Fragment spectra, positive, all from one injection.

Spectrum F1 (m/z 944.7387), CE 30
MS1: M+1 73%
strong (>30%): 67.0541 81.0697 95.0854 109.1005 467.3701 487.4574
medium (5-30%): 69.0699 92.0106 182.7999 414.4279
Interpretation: Small ions: 109.1005 C8H13+, 95.0854 C7H11+, 81.0697 C6H9+, 69.0699 C5H9+, 67.0541 C5H7+. Formula: undetermined. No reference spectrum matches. Observed at 22.8 min.

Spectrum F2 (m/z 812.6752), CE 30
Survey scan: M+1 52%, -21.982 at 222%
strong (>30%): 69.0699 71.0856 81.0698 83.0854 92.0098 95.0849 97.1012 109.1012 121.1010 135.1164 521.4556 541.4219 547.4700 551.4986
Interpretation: The ion is C51H90NO6+. (p = 0.98). Observed at 23.0 min.
Fragment ions: 69.0699 C5H9+ | 71.0856 C5H11+ | 81.0698 C6H9+ | 83.0854 C6H11+ | 95.0849 C7H11+ | 97.1012 C7H13+ | 109.1012 C8H13+ | 121.1010 C9H13+ | 135.1164 C10H15+ | 521.4556 C33H61O4+ | 541.4219 C35H57O4+ | 547.4700 C35H63O4+

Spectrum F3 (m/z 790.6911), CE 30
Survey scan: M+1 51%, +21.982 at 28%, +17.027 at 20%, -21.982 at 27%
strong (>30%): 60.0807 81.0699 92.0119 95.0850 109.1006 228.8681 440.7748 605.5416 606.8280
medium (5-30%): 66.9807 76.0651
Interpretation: Best ion formula, uncertain: C49H92NO6+. This spectrum alone may not be enough to confirm it. (p = 0.64). Observed at 23.0 min.
Fragment ions: 81.0699 C6H9+ | 95.0850 C7H11+ | 109.1006 C8H13+

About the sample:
Organism: Mus musculus
MS platform: Thermo Q Exactive Orbitrap
Preparation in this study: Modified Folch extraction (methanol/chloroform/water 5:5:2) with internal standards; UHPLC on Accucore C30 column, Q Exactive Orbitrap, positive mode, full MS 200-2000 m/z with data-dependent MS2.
Strain: 3T3-L1
Time: 96 h
Treatment: branched-chain fatty acid mix (iso-FA 16:0, iso-FA 17:0, anteiso-FA 17:0)
Material: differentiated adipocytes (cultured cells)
Dose: 100 uM
Genotype: wild type
Dataset: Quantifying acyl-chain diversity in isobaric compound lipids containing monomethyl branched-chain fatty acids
